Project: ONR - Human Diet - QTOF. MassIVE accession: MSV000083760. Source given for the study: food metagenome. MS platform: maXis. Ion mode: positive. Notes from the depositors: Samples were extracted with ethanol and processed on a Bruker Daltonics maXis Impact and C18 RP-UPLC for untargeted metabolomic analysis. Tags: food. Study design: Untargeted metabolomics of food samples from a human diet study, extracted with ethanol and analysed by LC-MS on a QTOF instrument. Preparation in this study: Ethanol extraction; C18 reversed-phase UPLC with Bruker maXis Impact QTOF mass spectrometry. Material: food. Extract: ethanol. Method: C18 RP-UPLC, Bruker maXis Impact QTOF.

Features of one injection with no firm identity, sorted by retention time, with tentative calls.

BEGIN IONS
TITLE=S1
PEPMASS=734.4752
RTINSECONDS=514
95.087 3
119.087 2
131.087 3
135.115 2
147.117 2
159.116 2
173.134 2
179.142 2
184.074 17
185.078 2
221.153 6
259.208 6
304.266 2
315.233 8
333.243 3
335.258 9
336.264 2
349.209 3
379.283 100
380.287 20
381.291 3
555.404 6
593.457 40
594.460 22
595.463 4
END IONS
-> Ion formula probably C41H69NO8P+.

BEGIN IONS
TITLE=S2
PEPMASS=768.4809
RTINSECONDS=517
93.069 7
95.086 7 C7H11+
109.102 8 C8H13+
121.101 11 C9H13+
133.101 7 C10H13+
135.117 11 C10H15+
145.103 6
147.116 9 C11H15+
159.117 8 C12H15+
173.133 7 C13H17+
180.137 9
184.074 40 C5H15NO4P+
259.206 7 C18H27O+
275.201 8 C18H27O2+
293.213 9 C18H29O3+
315.231 9
335.260 18 C21H35O3+
336.262 9
352.151 9
489.356 24
593.457 100
594.458 52
595.460 11
609.452 21
610.456 11
625.448 11
627.462 37
628.467 15
END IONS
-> Ion formula probably C41H71NO10P+.

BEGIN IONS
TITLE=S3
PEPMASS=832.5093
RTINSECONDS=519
86.097 15 C5H12N+
146.982 53 C2H5NaO4P+
184.073 53
581.309 15
603.402 22
631.433 26
632.436 13
646.357 11
647.427 26
648.434 9
649.442 100
650.446 42
651.455 17
665.403 9
686.392 9
705.432 27
706.437 12
727.395 20
745.466 10
771.420 9
773.436 44 C41H67NaO10P+ (loss of C3H9N)
774.441 19
775.448 12
786.467 33 C42H70NNaO9P+ (loss of C2H6O)
787.472 18
829.509 11
830.502 14
832.509 81
END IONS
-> Ion formula probably C44H76NNaO10P+.

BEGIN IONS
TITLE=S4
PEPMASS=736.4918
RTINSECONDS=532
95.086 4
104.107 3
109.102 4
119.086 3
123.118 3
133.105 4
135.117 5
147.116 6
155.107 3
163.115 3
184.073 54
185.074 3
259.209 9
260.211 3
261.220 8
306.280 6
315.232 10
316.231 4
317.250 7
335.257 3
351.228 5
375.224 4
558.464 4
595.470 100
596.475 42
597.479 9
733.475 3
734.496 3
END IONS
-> Ion formula C41H71NO8P+; adduct and structure open.

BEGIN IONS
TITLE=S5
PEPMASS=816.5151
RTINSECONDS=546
86.097 7 C5H12N+
146.982 12 C2H5NaO4P+
184.074 79
185.076 5
519.293 15
520.296 5
535.289 7
536.290 2
629.476 4
630.476 3
633.449 96
634.452 41
635.458 13
636.460 3
637.481 21
638.484 7
754.472 3
757.442 39 C41H67NaO9P+ (loss of C3H9N)
758.444 19
759.450 6
761.472 8 C41H71NaO9P+ (loss of C3H5N)
762.474 2
813.512 100
814.516 63
816.516 25 precursor
END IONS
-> Ion formula C44H76NNaO9P+; adduct and structure open.

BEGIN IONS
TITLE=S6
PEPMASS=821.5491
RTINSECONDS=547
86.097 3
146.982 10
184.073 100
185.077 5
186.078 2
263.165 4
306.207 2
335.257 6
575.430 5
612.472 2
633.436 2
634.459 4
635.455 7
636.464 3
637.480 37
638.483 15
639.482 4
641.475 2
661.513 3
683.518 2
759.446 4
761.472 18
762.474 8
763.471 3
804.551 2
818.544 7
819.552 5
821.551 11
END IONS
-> Ion formula probably C44H80NNaO9P+. What was isolated is the M+1 isotope of that ion.

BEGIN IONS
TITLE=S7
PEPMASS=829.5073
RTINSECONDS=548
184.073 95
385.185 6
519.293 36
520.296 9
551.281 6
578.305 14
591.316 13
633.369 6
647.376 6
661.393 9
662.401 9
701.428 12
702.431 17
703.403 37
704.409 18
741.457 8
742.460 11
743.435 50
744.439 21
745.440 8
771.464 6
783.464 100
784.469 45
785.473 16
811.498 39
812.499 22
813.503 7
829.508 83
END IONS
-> Mass differences fit H2O to 811.498, C2H6O to 783.464.

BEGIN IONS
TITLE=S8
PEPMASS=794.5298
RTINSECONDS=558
146.983 3
184.074 100
185.076 7
611.464 14
612.467 6
735.458 10 C39H69NaO9P+ (loss of C3H9N)
736.458 4
780.553 6
794.531 10 precursor
END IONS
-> Ion formula probably C42H78NNaO9P+. Another ion of the same compound would help confirm this.

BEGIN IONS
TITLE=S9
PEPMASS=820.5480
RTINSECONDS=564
86.097 5 C5H12N+
146.982 7 C2H5NaO4P+
184.073 100
185.077 13
186.078 8
315.234 4 C21H31O2+
353.249 3
371.260 11 C24H35O3+
372.262 3
627.500 19
628.500 8
629.504 2
635.466 16
636.465 6
637.481 29
638.481 14
639.486 2
759.452 8
760.460 4
761.471 19
762.479 8
768.516 4
769.521 3
817.544 3
818.530 9
820.547 21 precursor
END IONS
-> Ion formula probably C44H80NNaO9P+.

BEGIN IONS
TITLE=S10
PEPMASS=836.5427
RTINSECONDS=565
86.098 4
125.001 3
146.983 8
184.074 100 C5H15NO4P+
185.076 5
444.336 4
527.369 4
572.469 4 C36H62NO4+
573.482 7
607.440 9 C39H59O5+
651.369 4 C35H56O9P+
651.466 3
653.475 15 C34H70O9P+
654.475 4 C40H64NO6+
655.483 4
691.395 6
710.445 5
731.432 7
732.424 3
750.475 6 C41H69NO9P+ (loss of C5H10O)
775.491 4 C44H72O9P+ (loss of C2H7NO)
777.467 9
779.475 6
790.499 9
791.508 4
833.554 7
834.557 8
836.535 11
END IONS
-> Ion formula probably C46H79NO10P+.
Structure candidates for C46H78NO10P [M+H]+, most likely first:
  0.09 CCCc1oc(CCCCCCCCC(=O)OCC(COP(=O)([O-])OCC[N+](C)(C)C)OC(=O)CCCC=CCC=CCC=CCC=CCCCCCO)c(C)c1C
  0.08 CCCc1oc(CCCCCCCCC(=O)OC(COC(=O)CCCC=CCC=CCC=CCC=CCCCCCO)COP(=O)([O-])OCC[N+](C)(C)C)c(C)c1C
  0.83 not listed

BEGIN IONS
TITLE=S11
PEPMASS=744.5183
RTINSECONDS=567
81.070 6 C6H9+
85.101 6 C6H13+
95.088 6
105.071 5 C8H9+
109.103 6
149.133 7 C11H17+
159.117 6 C12H15+
164.009 6
184.073 99 C5H15NO4P+
220.169 9 C14H22NO+
259.206 6 C18H27O+
277.219 5
304.264 6 C20H34NO+
313.274 16 C19H37O3+
317.248 12 C21H33O2+
318.145 6
333.242 6 C21H33O3+
335.259 5 C21H35O3+
392.184 15 C17H31NO7P+
507.404 14 C31H55O5+
573.488 100 C37H65O4+
574.489 20
585.487 42 C38H65O4+
586.493 18
589.482 14 C37H65O5+
590.495 5 C33H69NO5P+
601.517 6
630.411 18
END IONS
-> Likely the lipid PC 32:3;O (C40H74NO9P, [M+H]+).

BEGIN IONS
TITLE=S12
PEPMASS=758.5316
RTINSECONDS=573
109.100 2
119.089 2
121.102 2
164.009 3
184.074 100 C5H15NO4P+
185.074 5
261.222 3
313.277 2
317.251 3
339.287 2
597.485 4 C32H70O7P+
599.505 38 C39H67O4+
600.506 17
601.511 5
614.484 2
615.500 9 C39H67O5+
616.503 4
619.490 2
755.497 3
758.524 2
END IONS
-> Ion formula probably C41H77NO9P+.

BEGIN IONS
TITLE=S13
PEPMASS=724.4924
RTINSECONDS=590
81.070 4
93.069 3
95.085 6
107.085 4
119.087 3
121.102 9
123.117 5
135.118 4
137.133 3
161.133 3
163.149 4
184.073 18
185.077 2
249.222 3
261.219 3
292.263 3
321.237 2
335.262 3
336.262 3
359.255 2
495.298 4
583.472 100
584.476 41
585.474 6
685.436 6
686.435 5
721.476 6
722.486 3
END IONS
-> Ion formula C40H71NO8P+; adduct and structure open.

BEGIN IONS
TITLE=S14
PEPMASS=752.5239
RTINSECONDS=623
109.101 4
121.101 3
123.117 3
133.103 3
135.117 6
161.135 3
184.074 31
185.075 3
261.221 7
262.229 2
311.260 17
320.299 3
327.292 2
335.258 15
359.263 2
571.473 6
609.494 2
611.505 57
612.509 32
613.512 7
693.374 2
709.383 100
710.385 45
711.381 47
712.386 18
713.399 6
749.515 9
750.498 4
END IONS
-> Ion formula C42H75NO8P+; adduct and structure open. Much of the strong signal is not assigned to this ion.

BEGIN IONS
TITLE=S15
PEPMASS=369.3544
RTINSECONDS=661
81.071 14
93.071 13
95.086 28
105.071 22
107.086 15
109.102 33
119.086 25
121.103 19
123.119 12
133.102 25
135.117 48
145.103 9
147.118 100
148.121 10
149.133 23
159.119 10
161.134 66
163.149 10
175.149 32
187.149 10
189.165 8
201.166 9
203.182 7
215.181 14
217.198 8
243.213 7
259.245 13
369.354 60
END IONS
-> By mass alone: 163.149 C12H19+, 149.133 C11H17+, 135.117 C10H15+, 119.086 C9H11+, 107.086 C8H11+, 105.071 C8H9+, 95.086 C7H11+.

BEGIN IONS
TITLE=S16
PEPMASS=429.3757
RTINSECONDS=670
109.102 2
121.102 3
135.081 3
137.098 6
149.098 7
161.096 2
163.113 11 C11H15O+
164.085 13 C10H12O2+•
165.092 100 C10H13O2+
166.096 9
173.133 2
175.112 5 C12H15O+
177.091 12 C11H13O2+
177.131 3
187.113 2
191.108 10 C12H15O2+
205.122 14 C13H17O2+
206.127 3
219.139 6 C14H19O2+
233.154 3
237.115 2
401.349 2
429.374 11 precursor
END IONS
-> C29H49O2+; most likely C29H48O2 as [M+H]+. No structure assigned. Likely class: Prenol lipids.
Structure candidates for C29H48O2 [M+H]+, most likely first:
  0.30 C=C(C)CCCC(C)CCCC(C)CCCC1(C)CCc2c(C)c(O)c(C)c(C)c2O1
  0.03 C=C(C)C(CCC(C)CCCC(C)C)CCC1(C)CCc2c(C)c(O)c(C)c(C)c2O1
  0.67 not listed

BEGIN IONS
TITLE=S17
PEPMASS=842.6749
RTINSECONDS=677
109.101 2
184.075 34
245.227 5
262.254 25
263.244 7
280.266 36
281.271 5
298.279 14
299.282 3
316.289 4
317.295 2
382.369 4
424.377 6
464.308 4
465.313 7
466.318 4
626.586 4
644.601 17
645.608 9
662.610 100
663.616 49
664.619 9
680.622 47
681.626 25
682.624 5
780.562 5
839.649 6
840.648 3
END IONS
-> Mass differences fit C6H10O5 to 680.622, C6H12O6 to 662.610.

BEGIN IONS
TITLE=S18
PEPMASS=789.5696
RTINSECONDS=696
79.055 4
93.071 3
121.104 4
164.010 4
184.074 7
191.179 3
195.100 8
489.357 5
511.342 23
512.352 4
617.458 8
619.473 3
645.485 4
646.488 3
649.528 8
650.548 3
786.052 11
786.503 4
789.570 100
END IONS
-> By mass alone: 93.071 C7H9+, 79.055 C6H7+.

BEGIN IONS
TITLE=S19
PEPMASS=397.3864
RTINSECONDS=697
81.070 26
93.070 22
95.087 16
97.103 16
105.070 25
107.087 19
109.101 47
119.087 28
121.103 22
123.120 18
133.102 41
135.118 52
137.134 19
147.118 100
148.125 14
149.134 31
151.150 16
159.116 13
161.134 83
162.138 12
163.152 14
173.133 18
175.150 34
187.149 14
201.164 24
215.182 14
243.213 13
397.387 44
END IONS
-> By mass alone: 173.133 C13H17+, 135.118 C10H15+, 133.102 C10H13+, 109.101 C8H13+, 105.070 C8H9+, 93.070 C7H9+, 81.070 C6H9+.
